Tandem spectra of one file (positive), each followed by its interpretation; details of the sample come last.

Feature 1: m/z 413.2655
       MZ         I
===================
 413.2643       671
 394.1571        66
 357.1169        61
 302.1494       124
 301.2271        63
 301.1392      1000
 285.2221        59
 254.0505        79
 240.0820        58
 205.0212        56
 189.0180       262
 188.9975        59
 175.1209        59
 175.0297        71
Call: The ion is C24H38NaO4+. Elutes at 9.3 min.

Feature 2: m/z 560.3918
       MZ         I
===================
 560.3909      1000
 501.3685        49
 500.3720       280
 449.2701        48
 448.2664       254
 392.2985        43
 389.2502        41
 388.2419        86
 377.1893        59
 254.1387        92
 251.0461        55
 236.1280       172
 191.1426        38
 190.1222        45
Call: Likely formula C31H55NO6 ([M+Na]+, ion C31H55NNaO6+). Elutes at 9.3 min.
Peaks:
560.3909 C31H55NNaO6+ (precursor)
448.2664 C23H39NNaO6+ (loss of C8H16)
392.2985 C20H42NO6+ (loss of C11H13Na)
254.1387 C13H20NO4+
236.1280 C13H18NO3+
191.1426 C13H19O+
190.1222 C12H16NO+

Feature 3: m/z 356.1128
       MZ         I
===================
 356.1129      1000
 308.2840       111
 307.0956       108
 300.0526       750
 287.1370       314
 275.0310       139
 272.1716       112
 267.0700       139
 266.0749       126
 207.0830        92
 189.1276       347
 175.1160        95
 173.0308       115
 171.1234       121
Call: Ion formula probably C20H22NOS2+. A better scan would help confirm this. Elutes at 7.5 min.

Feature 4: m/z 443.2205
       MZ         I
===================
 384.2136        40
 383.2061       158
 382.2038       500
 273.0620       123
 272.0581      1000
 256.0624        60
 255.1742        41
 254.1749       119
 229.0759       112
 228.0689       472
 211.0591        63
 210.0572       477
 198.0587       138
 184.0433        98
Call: Tentative formulas, best first: C21H35N2O6S+, score 0.18. Elutes at 7.2 min.

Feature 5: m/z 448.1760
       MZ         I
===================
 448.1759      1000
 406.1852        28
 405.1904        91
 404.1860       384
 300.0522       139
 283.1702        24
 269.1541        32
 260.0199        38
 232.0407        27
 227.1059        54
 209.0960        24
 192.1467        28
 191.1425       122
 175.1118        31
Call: Mass differences fit CO2 to 404.1860. Tentative formulas, best first: C24H28ClN3NaO2+, score 0.12. Elutes at 7.3 min.

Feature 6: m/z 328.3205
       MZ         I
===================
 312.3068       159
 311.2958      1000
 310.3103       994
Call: The ion is C20H42NO2+. A better scan would help confirm this. Elutes at 8.2 min.

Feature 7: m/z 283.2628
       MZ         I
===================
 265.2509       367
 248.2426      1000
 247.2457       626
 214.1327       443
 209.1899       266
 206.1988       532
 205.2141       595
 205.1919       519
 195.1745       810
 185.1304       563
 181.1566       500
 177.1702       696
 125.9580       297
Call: Likely formula C18H34O2 ([M+H]+, ion C18H35O2+). Much of the strong signal is not assigned to this ion. Elutes at 8.6 min.

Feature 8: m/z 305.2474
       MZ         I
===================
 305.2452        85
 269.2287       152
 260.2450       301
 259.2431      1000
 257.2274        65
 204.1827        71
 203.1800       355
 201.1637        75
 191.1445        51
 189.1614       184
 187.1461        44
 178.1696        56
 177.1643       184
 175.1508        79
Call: The ion is C20H33O2+. A better scan would help confirm this. Elutes at 8.1 min.

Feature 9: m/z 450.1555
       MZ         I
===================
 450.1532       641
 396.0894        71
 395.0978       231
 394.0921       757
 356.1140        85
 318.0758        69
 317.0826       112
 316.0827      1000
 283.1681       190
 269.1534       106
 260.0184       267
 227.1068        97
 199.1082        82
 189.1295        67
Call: Ion formula probably C26H28NO2S2+. Elutes at 7.6 min.
Peaks:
450.1532 C26H28NO2S2+ (precursor)
394.0921 C22H20NO2S2+ (loss of C4H8)
356.1140 C20H22NOS2+ (loss of C6H6O)
316.0827 C17H18NOS2+ (loss of C9H10O)
283.1681 C19H23O2+ (loss of C7H5NS2)
269.1534 C18H21O2+ (loss of C8H7NS2)
260.0184 C13H10NOS2+ (loss of C13H18O)
227.1068 C15H15O2+

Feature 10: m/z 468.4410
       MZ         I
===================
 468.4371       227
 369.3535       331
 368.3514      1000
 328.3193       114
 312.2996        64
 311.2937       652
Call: The ion is C29H58NO3+. A better scan would help confirm this. Elutes at 8.1 min.
Peaks:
468.4371 C29H58NO3+ (precursor)
368.3514 C23H46NO2+ (loss of C6H12O)
328.3193 C20H42NO2+ (loss of C9H16O)
311.2937 C20H39O2+ (loss of C9H19NO)

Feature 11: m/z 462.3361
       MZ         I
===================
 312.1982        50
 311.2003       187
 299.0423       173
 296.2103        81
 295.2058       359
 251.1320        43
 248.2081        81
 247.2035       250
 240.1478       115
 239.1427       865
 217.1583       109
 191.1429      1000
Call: Likely formula C31H40O2 ([M+NH4]+, ion C31H44NO2+). Elutes at 8.4 min.
Peaks:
311.2003 C21H27O2+ (loss of C10H17N)
295.2058 C21H27O+ (loss of C10H17NO)
239.1427 C17H19O+
217.1583 C15H21O+
191.1429 C13H19O+

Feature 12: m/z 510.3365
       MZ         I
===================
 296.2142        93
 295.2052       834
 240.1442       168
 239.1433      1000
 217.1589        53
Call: Likely formula C35H40O2 ([M+NH4]+, ion C35H44NO2+). Elutes at 8.1 min.
Peaks:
295.2052 C21H27O+
239.1433 C17H19O+
217.1589 C15H21O+

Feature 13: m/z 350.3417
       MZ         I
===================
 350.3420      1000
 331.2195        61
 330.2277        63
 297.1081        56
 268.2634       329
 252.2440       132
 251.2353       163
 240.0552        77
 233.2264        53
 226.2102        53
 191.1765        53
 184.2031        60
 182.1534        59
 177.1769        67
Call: Ion formula probably C23H44NO+. A better scan would help confirm this. Elutes at 8.9 min.

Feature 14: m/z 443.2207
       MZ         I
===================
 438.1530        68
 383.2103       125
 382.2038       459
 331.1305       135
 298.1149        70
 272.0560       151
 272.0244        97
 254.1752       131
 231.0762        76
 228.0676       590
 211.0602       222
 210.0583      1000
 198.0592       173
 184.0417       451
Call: Tentative formulas, best first: C21H35N2O6S+, score 0.11. Elutes at 7.2 min.

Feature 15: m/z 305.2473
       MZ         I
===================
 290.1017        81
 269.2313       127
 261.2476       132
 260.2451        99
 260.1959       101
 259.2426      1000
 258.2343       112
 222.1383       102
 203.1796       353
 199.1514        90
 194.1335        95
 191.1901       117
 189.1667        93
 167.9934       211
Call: Likely formula C20H32O2 ([M+H]+, ion C20H33O2+). Likely class: Prenol lipids. Elutes at 8.0 min.
Peaks:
259.2426 C19H31+ (loss of CH2O2)
258.2343 C19H30+•
203.1796 C15H23+ (loss of C5H10O2)
Chance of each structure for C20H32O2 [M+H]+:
8(14)-Abietenic acid, CC(C)C1C=C2CCC3C(C)(C(=O)O)CCCC3(C)C2CC1 (0.13)
8-Abietenic acid, CC(C)C1CCC2=C(CCC3C(C)(C(=O)O)CCCC23C)C1 (0.06)
none of these (0.81)

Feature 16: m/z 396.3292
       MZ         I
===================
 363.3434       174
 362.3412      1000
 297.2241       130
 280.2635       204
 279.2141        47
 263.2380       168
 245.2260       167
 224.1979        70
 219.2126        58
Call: Ion formula probably C24H46NOS+. Elutes at 9.0 min.
Peaks:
362.3412 C24H44NO+ (loss of H2S)
297.2241 C18H33OS+ (loss of C6H13N)
280.2635 C18H34NO+ (loss of C6H12S)
279.2141 C18H31S+ (loss of C6H15NO)
263.2380 C18H31O+ (loss of C6H15NS)
245.2260 C18H29+ (loss of C6H17NOS)

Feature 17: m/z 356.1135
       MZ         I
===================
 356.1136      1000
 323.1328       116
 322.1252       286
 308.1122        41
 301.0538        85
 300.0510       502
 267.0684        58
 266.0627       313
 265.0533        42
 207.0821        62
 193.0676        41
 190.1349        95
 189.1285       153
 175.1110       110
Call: Likely formula C20H21NOS2 ([M+H]+, ion C20H22NOS2+). Elutes at 7.7 min.
Peaks:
356.1136 C20H22NOS2+ (precursor)
323.1328 C20H21NOS+•
322.1252 C20H20NOS+ (loss of H2S)
300.0510 C16H14NOS2+ (loss of C4H8)
266.0627 C16H12NOS+ (loss of C4H10S)
193.0676 C11H13OS+ (loss of C9H9NS)
190.1349 C13H18O+•
175.1110 C12H15O+ (loss of C8H7NS2)

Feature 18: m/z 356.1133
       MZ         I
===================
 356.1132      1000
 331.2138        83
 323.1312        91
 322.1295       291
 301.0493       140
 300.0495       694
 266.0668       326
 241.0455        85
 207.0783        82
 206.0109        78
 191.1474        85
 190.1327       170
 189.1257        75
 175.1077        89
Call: Ion formula probably C20H22NOS2+. A better scan would help confirm this. Elutes at 7.6 min.

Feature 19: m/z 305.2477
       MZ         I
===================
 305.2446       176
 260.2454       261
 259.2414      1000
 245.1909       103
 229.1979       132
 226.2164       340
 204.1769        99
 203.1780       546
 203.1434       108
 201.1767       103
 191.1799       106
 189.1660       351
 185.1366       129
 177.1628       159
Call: Likely formula C20H32O2 ([M+H]+, ion C20H33O2+). Elutes at 8.0 min.

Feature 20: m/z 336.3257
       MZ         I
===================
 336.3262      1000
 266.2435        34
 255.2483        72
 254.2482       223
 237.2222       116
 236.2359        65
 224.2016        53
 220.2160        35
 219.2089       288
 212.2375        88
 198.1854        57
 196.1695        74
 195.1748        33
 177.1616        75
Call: Likely formula C22H41NO ([M+H]+, ion C22H42NO+). Elutes at 8.7 min.
Peaks:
336.3262 C22H42NO+ (precursor)
254.2482 C16H32NO+ (loss of C6H10)
237.2222 C16H29O+ (loss of C6H13N)
224.2016 C14H26NO+ (loss of C8H16)
212.2375 C14H30N+ (loss of C8H12O)
198.1854 C12H24NO+ (loss of C10H18)
196.1695 C12H22NO+ (loss of C10H20)
195.1748 C13H23O+ (loss of C9H19N)

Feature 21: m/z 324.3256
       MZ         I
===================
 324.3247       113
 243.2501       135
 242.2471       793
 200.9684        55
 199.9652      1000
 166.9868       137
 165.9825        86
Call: Likely formula C21H41NO ([M+H]+, ion C21H42NO+). Much of the strong signal is not assigned to this ion. Elutes at 8.9 min.

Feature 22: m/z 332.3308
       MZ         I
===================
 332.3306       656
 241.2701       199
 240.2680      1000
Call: [M]+ of C23H42N; a weak lead is Benzyl-dimethyl-tetradecylammonium, CCCCCCCCCCCCCC[N+](C)(C)Cc1ccccc1 or something close to it. Likely class: Benzene and substituted derivatives. Elutes at 7.1 min.
Peaks:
332.3306 C23H42N+ (precursor)
240.2680 C16H34N+ (loss of C7H8)
Chance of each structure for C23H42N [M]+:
Benzyl-dimethyl-tetradecylammonium, CCCCCCCCCCCCCC[N+](C)(C)Cc1ccccc1 (0.64)
none of these (0.36)

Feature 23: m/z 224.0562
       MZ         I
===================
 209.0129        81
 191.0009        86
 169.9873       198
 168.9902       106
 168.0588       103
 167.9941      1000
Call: Likely formula C11H13NS2 ([M+H]+, ion C11H14NS2+). Likely class: Benzothiazoles. A better scan would help confirm this. Elutes at 7.1 min.
Peaks:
167.9941 C7H6NS2+ (loss of C4H8)
Chance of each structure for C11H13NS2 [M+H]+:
2-tert-butylsulfanyl-1,3-benzothiazole, CC(C)(C)Sc1nc2ccccc2s1 (0.17)
Butylcaptax, CCCCSc1nc2ccccc2s1 (0.05)
2-butan-2-ylsulfanyl-1,3-benzothiazole, CCC(C)Sc1nc2ccccc2s1 (0.03)
none of these (0.75)

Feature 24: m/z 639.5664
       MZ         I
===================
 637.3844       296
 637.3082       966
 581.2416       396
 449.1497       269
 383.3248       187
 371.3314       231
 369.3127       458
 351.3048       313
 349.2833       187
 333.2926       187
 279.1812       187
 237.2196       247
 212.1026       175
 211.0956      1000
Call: Ion formula probably C38H75N2O5+. Elutes at 8.9 min.

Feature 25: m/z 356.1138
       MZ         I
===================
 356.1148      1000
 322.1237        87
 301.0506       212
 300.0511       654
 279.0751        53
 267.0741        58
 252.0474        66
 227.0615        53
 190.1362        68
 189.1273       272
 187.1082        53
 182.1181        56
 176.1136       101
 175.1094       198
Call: Likely formula C20H21NOS2 ([M+H]+, ion C20H22NOS2+). A better scan would help confirm this. Elutes at 7.5 min.
Peaks:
356.1148 C20H22NOS2+ (precursor)
300.0511 C16H14NOS2+ (loss of C4H8)
252.0474 C15H10NOS+ (loss of C5H12S)
189.1273 C13H17O+ (loss of C7H5NS2)

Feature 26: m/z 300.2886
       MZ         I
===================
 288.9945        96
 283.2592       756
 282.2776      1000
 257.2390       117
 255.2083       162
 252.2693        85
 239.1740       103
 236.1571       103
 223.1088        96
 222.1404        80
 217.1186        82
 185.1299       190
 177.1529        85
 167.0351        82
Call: The ion is C18H38NO2+. Elutes at 7.5 min.

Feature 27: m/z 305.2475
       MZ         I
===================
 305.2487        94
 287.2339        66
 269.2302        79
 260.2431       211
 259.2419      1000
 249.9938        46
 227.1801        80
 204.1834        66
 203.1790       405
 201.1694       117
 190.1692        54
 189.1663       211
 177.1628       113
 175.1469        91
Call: The ion is C20H33O2+. A better scan would help confirm this. Elutes at 8.1 min.
Peaks:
305.2487 C20H33O2+ (precursor)
259.2419 C19H31+ (loss of CH2O2)
227.1801 C17H23+ (loss of C3H10O2)
203.1790 C15H23+ (loss of C5H10O2)
177.1628 C13H21+ (loss of C7H12O2)
Chance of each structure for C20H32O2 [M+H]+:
8(14)-Abietenic acid, CC(C)C1C=C2CCC3C(C)(C(=O)O)CCCC3(C)C2CC1 (0.12)
8-Abietenic acid, CC(C)C1CCC2=C(CCC3C(C)(C(=O)O)CCCC23C)C1 (0.06)
CCC1(C)C=C2CCC3C(C)(C(=O)O)CCCC3(C)C2CC1 (0.04)
none of these (0.78)

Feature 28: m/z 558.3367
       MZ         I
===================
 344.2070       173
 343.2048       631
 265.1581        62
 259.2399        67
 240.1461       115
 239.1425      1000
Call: Ion formula probably C39H44NO2+. Elutes at 8.2 min.
Peaks:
343.2048 C25H27O+
265.1581 C19H21O+
239.1425 C17H19O+

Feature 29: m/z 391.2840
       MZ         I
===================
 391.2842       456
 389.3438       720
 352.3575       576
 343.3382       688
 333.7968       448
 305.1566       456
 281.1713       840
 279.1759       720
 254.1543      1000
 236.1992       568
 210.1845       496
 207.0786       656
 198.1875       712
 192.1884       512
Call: Ion formula probably C24H39O4+. A better scan would help confirm this. Much of the strong signal is not assigned to this ion. Elutes at 9.3 min.

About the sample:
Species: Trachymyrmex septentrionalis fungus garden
Mass spectrometer: maXis
Sample: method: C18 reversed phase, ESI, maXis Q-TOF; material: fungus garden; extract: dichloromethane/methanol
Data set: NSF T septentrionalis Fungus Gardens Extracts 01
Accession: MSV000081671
